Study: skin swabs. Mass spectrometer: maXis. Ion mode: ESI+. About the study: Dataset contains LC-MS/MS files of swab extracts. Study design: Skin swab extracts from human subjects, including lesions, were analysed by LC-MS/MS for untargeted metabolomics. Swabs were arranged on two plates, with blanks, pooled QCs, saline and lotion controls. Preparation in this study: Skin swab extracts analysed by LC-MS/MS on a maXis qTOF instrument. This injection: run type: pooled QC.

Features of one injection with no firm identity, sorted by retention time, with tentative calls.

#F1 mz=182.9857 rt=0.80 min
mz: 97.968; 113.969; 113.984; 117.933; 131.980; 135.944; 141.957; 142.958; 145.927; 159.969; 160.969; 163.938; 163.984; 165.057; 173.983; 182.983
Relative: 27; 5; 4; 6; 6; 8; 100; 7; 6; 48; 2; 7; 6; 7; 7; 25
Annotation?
Reads as inorganic or metal-containing ion.

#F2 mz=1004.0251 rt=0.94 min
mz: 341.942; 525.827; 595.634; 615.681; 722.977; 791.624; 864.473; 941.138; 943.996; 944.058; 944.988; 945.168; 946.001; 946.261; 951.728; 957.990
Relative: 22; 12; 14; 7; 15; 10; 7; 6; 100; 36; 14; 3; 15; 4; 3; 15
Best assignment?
Mass differences fit C2H6O to 957.990, C2H4O2 to 943.996. Formula: undetermined. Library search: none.

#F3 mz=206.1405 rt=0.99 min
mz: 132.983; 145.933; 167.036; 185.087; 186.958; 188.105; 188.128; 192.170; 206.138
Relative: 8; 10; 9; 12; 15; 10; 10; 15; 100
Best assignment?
Best ion formula, uncertain: C9H20NO4+. A better scan would help confirm this.

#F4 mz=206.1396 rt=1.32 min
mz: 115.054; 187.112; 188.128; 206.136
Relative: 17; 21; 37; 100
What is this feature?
Best ion formula, uncertain: C9H20NO4+.

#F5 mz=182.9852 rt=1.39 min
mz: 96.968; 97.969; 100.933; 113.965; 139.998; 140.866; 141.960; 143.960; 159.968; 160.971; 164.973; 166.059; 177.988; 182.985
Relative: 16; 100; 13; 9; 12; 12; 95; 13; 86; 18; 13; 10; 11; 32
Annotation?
Likely iron adduct ion: FeC5H7N2O2+.

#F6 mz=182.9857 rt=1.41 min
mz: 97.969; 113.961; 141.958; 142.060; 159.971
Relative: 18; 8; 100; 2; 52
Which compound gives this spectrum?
Reads as inorganic or metal-containing ion.

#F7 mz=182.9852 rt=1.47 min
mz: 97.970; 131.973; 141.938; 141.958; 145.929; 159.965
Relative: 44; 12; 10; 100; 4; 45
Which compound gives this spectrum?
Reads as inorganic or metal-containing ion.

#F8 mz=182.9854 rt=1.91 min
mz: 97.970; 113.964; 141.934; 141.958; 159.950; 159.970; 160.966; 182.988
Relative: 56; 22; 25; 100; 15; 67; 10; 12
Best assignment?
Reads as inorganic or metal-containing ion.

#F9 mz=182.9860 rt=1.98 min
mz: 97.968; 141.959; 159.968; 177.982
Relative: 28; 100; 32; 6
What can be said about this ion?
Reads as inorganic or metal-containing ion.

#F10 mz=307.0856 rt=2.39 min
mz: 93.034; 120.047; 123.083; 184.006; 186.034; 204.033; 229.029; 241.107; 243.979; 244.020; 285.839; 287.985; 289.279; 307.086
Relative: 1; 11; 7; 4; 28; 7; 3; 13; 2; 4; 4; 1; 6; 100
ann: C6H5O+; C4H10NOS+; -; C7H6NO3S+; C6H8N3O2S+; -; -; C13H13N4O+ (H2O2S lost); -; C11H6N3O2S+ (C2H9NO lost); -; -; -; precursor
Annotation?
Ion C13H15N4O3S+, likely [M+H]+ of C13H14N4O3S; structure open.
Possible structures for C13H14N4O3S [M+H]+ (probability): formylsulfamethin, Cc1cc(NS(=O)(=O)c2ccc(NC=O)cc2)nc(C)n1 (14%) | C=Nc1ccc(S(=O)(=O)Nc2nc(C)cc(C)n2)cc1O (in silico) (11%) | Cc1cc(C)nc(NS(=O)(=O)c2ccc(NC=O)cc2)n1 (9%) | 4-[(4,6-dimethylpyrimidin-2-yl)sulfamoyl]benzamide, Cc1cc(C)nc(NS(=O)(=O)c2ccc(C(N)=O)cc2)n1 (5%) | none of these (61%)

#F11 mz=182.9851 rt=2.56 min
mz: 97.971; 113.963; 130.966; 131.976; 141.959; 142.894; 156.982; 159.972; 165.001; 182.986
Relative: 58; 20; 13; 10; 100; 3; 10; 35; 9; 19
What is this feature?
Reads as inorganic or metal-containing ion.

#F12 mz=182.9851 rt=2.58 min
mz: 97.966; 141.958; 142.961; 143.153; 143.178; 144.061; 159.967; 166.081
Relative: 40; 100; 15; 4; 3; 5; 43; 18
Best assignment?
Reads as inorganic or metal-containing ion.

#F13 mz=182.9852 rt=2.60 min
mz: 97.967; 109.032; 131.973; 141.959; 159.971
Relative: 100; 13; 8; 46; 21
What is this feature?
Reads as inorganic or metal-containing ion. A better scan would help confirm this.

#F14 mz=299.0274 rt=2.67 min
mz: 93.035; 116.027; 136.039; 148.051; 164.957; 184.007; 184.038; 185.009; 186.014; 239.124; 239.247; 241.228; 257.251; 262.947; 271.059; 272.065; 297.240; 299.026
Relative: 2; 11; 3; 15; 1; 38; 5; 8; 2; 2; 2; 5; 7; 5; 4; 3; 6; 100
ann: -; C3H6N3S+; C7H6NO2+; C7H6N3O+; -; C7H6NO3S+; -; -; -; -; -; -; -; -; -; -; -; precursor
Which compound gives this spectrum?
Best ion formula, uncertain: C10H11N4O3S2+.

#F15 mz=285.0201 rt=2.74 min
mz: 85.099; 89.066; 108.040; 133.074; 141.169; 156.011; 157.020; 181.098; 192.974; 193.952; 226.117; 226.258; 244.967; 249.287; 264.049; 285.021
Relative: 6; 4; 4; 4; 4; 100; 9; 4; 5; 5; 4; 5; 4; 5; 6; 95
ann: -; -; -; -; -; C6H6NO2S+; -; -; -; -; -; -; -; -; -; precursor
What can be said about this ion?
Likely Sulfachloropyridazine, Nc1ccc(S(=O)(=O)Nc2ccc(Cl)nn2)cc1 (C10H9ClN4O2S, [M+H]+). Class: Benzene and substituted derivatives. A better scan would help confirm this.
Possible structures for C10H9ClN4O2S [M+H]+ (probability): Sulfachloropyridazine, Nc1ccc(S(=O)(=O)Nc2ccc(Cl)nn2)cc1 (85%) | Sulfaclozine, Nc1ccc(S(=O)(=O)Nc2cncc(Cl)n2)cc1 (4%) | none of these (11%)

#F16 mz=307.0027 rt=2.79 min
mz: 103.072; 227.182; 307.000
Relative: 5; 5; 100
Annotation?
Ion formula C10H9ClN4NaO2S+; adduct and structure open. This ion alone may not settle the call.

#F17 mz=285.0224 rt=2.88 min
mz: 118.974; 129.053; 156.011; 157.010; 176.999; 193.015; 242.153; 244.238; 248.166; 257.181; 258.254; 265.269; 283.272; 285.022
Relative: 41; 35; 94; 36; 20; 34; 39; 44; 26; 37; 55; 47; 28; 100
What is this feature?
Best ion formula, uncertain: C10H10ClN4O2S+. A better scan would help confirm this.

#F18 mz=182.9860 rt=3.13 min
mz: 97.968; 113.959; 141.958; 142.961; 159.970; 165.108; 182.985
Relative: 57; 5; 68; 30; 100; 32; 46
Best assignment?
Reads as inorganic or metal-containing ion.

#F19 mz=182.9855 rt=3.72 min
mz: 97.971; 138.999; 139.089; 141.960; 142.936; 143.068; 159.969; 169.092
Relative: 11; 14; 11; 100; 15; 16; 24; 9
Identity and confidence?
Reads as inorganic or metal-containing ion. A better scan would help confirm this.

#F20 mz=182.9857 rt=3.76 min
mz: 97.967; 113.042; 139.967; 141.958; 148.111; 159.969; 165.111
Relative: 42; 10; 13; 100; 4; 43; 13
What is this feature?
Reads as inorganic or metal-containing ion.

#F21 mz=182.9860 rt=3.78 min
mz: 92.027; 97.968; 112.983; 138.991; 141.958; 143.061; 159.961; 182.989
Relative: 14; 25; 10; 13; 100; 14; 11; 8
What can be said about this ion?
Reads as inorganic or metal-containing ion. A better scan would help confirm this.

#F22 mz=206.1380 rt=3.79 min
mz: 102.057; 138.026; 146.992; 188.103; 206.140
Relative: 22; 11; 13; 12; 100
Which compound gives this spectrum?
Ion formula C9H20NO4+; adduct and structure open. A better scan would help confirm this.

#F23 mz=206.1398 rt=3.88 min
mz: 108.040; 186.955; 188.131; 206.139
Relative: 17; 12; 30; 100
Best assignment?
Ion formula C9H20NO4+; adduct and structure open. A better scan would help confirm this.

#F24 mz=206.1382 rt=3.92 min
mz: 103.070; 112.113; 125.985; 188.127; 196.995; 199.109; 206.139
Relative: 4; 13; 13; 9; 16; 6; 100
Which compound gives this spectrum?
Best ion formula, uncertain: C9H20NO4+. A better scan would help confirm this.

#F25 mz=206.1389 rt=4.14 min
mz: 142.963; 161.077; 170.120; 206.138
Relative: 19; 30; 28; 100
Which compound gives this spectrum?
Ion formula C9H20NO4+; adduct and structure open. A better scan would help confirm this.
